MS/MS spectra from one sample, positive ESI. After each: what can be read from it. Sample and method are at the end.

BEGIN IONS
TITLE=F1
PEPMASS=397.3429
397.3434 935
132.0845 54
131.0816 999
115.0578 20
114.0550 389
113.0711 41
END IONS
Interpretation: Likely formula C23H44N2O3 ([M+H]+, ion C23H45N2O3+). Estimated probability 0.79. Retention time: 441 s.
Chance of each structure for C23H44N2O3 [M+H]+: 16% CCCCCCCCCCCCCCCCCC(=O)NCCN1CCOC1=O (in silico); 84% none of these
Assigned peaks: 113.0711: C5H9N2O+; 114.0550: C5H8NO2+; 131.0816: C5H11N2O2+; 397.3434: precursor

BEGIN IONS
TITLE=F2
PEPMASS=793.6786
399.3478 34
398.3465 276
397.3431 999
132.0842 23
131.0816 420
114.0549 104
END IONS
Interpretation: Best ion formula, uncertain: C46H89N4O6+. This ion alone may not settle the call. Estimated probability 0.64. Retention time: 441 s.
Assigned peaks: 114.0549: C5H8NO2+; 131.0816: C5H11N2O2+; 397.3431: C23H45N2O3+

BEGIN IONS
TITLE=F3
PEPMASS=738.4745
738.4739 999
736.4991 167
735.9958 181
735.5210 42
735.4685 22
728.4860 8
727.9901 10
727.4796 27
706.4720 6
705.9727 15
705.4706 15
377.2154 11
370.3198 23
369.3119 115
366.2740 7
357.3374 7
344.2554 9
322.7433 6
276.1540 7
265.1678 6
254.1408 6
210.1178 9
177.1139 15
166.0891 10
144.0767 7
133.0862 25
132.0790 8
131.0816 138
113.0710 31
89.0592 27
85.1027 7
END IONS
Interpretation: Low-mass fragments fit 131.0816 C5H11N2O2+, 113.0710 C5H9N2O+, 89.0592 C4H9O2+. Formula: undetermined. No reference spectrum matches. Retention time: 441 s.

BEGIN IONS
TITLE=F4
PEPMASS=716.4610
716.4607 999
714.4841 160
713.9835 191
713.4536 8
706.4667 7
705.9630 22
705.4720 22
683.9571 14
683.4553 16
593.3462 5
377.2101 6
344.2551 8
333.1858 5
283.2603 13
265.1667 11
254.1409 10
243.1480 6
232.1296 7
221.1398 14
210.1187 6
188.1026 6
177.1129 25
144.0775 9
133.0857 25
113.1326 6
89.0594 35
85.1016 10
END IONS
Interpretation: Best ion formula, uncertain: C34H70NO12S+. A better scan would help confirm this. Retention time: 442 s.

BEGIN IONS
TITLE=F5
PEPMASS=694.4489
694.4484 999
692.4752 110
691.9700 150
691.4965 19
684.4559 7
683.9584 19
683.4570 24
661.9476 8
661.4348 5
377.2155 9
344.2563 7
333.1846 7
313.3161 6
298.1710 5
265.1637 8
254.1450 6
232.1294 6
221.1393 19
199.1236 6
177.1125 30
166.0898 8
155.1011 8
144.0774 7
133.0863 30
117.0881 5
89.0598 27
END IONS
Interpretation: Low-mass fragments fit 89.0598 C4H9O2+. Formula: undetermined. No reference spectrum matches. Retention time: 443 s.

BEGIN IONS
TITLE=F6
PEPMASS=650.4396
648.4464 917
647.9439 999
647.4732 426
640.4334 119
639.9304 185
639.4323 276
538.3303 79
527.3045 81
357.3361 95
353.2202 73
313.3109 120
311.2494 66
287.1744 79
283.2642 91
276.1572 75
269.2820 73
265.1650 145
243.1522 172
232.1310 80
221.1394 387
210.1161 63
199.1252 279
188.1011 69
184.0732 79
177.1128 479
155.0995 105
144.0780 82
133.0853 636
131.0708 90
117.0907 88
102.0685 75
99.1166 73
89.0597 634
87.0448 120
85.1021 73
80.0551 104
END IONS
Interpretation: Best ion formula, uncertain: C33H65NO9P+. A better scan would help confirm this. Retention time: 444 s.

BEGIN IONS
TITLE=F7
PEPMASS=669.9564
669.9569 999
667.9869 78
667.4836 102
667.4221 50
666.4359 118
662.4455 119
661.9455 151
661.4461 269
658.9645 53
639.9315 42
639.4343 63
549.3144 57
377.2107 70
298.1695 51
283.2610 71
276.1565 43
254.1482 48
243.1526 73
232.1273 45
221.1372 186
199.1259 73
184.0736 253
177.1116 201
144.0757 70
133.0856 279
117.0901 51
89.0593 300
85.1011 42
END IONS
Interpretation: Low-mass fragments fit 89.0593 C4H9O2+, 85.1011 C6H13+. Formula: undetermined. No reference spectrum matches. Retention time: 444 s.

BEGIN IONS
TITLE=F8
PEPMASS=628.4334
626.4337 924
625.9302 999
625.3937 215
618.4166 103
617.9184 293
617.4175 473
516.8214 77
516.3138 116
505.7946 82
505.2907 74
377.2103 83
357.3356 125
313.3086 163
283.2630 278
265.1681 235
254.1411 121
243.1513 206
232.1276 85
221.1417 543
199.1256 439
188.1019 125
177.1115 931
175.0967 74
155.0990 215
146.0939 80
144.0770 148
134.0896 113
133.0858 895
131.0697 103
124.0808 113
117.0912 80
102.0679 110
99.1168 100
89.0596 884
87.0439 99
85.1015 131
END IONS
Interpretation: Best ion formula, uncertain: C34H63NO7P+. The call may need more than this one scan. Estimated probability 0.63. Retention time: 445 s.
Assigned peaks: 85.1015: C6H13+; 87.0439: C4H7O2+; 99.1168: C7H15+; 117.0912: C6H13O2+; 131.0697: C6H11O3+; 175.0967: C8H15O4+; 221.1417: C13H19NO2+•; 265.1681: C15H23NO3+•; 283.2630: C18H35O2+; 357.3356: C22H45O3+

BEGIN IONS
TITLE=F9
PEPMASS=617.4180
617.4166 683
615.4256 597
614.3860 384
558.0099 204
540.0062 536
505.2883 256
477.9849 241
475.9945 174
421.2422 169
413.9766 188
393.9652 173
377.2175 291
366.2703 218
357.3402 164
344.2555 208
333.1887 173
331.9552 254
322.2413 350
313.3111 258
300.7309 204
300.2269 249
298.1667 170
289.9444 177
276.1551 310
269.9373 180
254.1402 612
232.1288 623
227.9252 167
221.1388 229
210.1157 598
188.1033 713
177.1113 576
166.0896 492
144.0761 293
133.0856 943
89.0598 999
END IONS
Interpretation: Low-mass fragments fit 89.0598 C4H9O2+. Formula: undetermined. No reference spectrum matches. Retention time: 446 s.

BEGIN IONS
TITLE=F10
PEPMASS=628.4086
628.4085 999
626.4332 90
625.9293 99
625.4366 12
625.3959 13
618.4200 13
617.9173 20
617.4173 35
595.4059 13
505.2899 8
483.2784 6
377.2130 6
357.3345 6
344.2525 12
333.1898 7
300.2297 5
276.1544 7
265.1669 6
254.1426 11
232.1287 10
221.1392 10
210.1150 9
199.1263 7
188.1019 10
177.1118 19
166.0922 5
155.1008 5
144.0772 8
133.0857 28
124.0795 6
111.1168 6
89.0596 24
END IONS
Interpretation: Best ion formula, uncertain: C30H62NO10S+. A better scan would help confirm this. Retention time: 446 s.

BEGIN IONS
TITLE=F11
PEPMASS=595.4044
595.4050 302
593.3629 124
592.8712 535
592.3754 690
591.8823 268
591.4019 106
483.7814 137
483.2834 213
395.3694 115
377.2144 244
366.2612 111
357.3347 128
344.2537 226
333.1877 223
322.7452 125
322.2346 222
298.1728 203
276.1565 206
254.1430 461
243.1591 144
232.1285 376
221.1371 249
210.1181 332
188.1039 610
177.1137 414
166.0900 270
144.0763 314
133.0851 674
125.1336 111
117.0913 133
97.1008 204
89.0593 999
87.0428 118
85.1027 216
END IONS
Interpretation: Low-mass fragments fit 144.0763 C5H10N3O2+, 117.0913 C6H13O2+, 97.1008 C7H13+, 89.0593 C4H9O2+. Formula: undetermined. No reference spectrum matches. Retention time: 447 s.

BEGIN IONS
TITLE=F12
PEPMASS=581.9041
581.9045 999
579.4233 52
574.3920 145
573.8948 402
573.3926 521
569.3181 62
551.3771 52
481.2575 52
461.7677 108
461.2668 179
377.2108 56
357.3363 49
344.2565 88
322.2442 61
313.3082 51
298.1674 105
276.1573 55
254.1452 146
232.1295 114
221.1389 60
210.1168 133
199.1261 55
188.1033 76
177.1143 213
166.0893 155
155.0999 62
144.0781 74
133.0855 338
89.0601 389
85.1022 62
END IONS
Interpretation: Low-mass fragments fit 89.0601 C4H9O2+. Formula: undetermined. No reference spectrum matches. Retention time: 448 s.

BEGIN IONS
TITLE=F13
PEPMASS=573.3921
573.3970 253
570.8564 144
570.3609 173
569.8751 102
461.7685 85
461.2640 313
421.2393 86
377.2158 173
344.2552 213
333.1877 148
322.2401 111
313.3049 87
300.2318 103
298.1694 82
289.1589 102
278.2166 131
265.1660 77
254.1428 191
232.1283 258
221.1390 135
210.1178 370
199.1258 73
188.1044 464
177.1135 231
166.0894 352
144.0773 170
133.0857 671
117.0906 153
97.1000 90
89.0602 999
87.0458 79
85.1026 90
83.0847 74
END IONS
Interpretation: Low-mass fragments fit 117.0906 C6H13O2+. Formula: undetermined. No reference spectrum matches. Retention time: 448 s.

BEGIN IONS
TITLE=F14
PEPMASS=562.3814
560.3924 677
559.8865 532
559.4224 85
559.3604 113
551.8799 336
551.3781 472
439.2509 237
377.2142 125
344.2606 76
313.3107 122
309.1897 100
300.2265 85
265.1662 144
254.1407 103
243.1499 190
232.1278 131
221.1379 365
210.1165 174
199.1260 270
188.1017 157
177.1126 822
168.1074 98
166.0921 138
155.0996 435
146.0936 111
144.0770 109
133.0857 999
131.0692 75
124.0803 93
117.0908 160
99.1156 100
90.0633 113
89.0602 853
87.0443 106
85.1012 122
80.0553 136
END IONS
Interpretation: Low-mass fragments fit 144.0770 C5H10N3O2+, 117.0908 C6H13O2+, 87.0443 C4H7O2+, 85.1012 C6H13+. Formula: undetermined. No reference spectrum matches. Retention time: 448 s.

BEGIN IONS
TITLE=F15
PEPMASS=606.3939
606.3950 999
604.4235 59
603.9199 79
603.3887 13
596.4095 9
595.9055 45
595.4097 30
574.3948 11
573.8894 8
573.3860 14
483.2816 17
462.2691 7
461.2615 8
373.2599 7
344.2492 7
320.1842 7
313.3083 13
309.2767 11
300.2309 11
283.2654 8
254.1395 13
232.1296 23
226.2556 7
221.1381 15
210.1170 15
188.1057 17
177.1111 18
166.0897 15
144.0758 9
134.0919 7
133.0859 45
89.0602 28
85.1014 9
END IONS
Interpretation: Low-mass fragments fit 85.1014 C6H13+. Formula: undetermined. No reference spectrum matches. Retention time: 448 s.

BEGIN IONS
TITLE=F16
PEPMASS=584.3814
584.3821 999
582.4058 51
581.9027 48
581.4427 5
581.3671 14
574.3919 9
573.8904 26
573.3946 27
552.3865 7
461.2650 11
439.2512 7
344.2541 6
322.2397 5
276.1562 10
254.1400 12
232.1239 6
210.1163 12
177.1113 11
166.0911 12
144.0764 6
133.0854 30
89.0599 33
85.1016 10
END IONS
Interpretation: Low-mass fragments fit 144.0764 C5H10N3O2+, 89.0599 C4H9O2+, 85.1016 C6H13+. Formula: undetermined. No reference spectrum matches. Retention time: 449 s.
